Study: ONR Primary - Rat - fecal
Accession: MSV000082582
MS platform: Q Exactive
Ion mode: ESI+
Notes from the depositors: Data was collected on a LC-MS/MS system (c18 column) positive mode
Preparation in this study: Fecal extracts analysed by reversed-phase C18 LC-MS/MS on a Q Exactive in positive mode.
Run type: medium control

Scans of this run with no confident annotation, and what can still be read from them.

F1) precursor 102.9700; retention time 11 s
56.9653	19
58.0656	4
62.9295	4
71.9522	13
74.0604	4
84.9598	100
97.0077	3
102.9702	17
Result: Likely inorganic or metal-containing ion. (p = 0.80)

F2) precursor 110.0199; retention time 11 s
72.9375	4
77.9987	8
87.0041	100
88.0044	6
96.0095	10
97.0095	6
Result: Likely magnesium adduct ion: MgC2H4N3O+. This scan alone may not settle the call. (p = 0.90)

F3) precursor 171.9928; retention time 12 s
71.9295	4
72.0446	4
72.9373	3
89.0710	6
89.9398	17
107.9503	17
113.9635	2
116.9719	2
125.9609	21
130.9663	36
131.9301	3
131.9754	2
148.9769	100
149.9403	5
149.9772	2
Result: Likely inorganic or metal-containing ion. (p = 0.80)

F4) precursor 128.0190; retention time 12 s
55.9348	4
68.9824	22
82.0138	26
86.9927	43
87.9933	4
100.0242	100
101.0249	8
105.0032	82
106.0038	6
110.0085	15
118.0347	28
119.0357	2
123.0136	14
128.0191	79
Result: Likely magnesium adduct ion: MgC3H6NO3+. (p = 0.73)

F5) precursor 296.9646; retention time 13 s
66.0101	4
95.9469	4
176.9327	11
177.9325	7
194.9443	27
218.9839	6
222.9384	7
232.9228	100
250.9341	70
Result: Likely inorganic or metal-containing ion. (p = 0.80)

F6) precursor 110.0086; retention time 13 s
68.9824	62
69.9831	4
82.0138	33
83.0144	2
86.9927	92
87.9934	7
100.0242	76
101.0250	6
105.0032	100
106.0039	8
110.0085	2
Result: Likely magnesium adduct ion: MgC3H4NO2+. (p = 0.96)

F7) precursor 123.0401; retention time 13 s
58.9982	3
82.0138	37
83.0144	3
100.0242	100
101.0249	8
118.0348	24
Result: Likely magnesium adduct ion: MgC4H7N2O+. (p = 0.89)

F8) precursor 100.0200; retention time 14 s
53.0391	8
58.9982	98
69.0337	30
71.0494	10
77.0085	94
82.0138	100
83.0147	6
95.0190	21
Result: Not annotated.

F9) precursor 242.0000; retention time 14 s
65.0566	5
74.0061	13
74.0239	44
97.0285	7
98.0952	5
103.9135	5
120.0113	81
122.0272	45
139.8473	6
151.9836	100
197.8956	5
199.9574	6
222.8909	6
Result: Likely inorganic or metal-containing ion. This scan alone may not settle the call. (p = 0.75)

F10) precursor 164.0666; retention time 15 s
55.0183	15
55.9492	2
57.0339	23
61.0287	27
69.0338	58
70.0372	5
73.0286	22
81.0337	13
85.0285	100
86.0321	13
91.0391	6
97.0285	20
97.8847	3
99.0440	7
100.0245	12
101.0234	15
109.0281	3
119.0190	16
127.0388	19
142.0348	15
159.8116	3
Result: Low-mass fragments fit 97.0285 C5H5O2+, 85.0285 C4H5O2+, 73.0286 C3H5O2+, 69.0338 C4H5O+, 61.0287 C2H5O2+. Candidate ion formulas, none certain: C4H10N3O4+ (53% of fragment height).

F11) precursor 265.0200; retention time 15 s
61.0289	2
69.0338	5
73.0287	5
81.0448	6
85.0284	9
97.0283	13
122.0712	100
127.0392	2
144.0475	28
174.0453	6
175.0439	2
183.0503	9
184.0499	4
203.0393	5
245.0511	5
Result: Low-mass fragments fit 97.0283 C5H5O2+.

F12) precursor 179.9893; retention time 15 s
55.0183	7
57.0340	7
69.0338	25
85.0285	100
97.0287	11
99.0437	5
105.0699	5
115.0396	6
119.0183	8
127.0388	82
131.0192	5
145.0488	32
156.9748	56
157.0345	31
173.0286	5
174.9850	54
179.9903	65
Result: Low-mass fragments fit 55.0183 C3H3O+.

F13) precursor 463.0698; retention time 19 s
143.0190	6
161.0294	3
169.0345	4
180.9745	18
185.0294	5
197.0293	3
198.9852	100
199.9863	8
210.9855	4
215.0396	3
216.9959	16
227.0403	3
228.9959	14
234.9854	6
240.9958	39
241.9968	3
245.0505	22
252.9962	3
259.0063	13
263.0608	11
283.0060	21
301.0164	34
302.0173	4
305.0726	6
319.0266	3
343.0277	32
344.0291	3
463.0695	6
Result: Mass differences fit C6H10O5 to 301.0164, C6H12O6 to 283.0060.

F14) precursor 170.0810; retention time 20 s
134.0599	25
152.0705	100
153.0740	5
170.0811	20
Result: Mass differences fit H2O to 152.0705, 2 H2O to 134.0599. Fragments: 152.0705 C8H10NO2+, 134.0599 C8H8NO+. Likely pyridoxine, Cc1ncc(CO)c(CO)c1O (C8H11NO3, [M+H]+). Class: Pyridines and derivatives. (p = 0.80).
Candidates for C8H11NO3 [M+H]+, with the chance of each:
- pyridoxine, Cc1ncc(CO)c(CO)c1O (80%)
- other (20%)

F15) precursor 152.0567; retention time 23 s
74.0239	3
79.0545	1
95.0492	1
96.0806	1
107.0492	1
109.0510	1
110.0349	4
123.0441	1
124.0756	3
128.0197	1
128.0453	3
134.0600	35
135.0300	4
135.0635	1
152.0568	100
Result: Mass differences fit NH3 to 135.0300. Peaks explained: 135.0300 C5H3N4O+, 110.0349 C4H4N3O+. Ion formula C5H6N5O+; adduct and structure open.

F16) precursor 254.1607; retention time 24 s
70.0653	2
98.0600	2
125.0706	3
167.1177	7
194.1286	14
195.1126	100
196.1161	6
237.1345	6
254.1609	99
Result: Fragments: 237.1345 C11H17N4O2+, 195.1126 C10H15N2O2+, 194.1286 C10H16N3O+, 167.1177 C9H15N2O+. [M+H]+ of C11H19N5O2; a weak lead is Verpacamide A, NC(N)=NCCCC1NC(=O)C2CCCN2C1=O or something close to it. Class: Carboxylic acids and derivatives. (p = 0.51).
Candidates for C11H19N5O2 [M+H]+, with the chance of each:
- Verpacamide A, NC(N)=NCCCC1NC(=O)C2CCCN2C1=O (51%)
- other (49%)

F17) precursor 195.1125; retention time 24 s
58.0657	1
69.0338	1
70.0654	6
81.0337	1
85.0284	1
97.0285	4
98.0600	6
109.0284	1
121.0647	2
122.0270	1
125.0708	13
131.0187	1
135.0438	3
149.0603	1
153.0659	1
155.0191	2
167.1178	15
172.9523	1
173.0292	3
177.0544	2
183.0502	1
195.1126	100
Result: Mass differences fit CO to 167.1178. Peaks explained: 167.1178 C9H15N2O+, 125.0708 C6H9N2O+. [M+H]+ of C10H14N2O2; a weak lead is O=C1C2CCCN2C(=O)C2CCCN12 or something close to it. Class: Carboxylic acids and derivatives. (p = 0.51).
Candidates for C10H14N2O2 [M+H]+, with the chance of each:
- O=C1C2CCCN2C(=O)C2CCCN12 (51%)
- C=CCC1NC(=O)C2CCCN2C1=O (15%)
- O=C1NC(C2CC2)C(=O)N2CCCC12 (3%)
- other (31%)

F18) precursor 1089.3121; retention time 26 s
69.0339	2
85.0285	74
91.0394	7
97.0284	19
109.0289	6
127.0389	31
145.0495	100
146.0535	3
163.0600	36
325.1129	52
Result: Low-mass fragments fit 163.0600 C6H11O5+, 145.0495 C6H9O4+, 127.0389 C6H7O3+, 97.0284 C5H5O2+, 85.0285 C4H5O2+. Possible markers: 163.0600 (hexose oxonium).

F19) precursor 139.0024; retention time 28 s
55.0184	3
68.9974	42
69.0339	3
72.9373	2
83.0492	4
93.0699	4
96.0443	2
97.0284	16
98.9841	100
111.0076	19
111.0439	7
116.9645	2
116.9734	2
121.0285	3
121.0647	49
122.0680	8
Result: Mass differences fit CO to 111.0076. Peaks explained: 111.0076 C5H3O3+, 68.9974 C3HO2+. Tentative composition C6H3O4+. Much of the strong signal is not assigned to this ion.
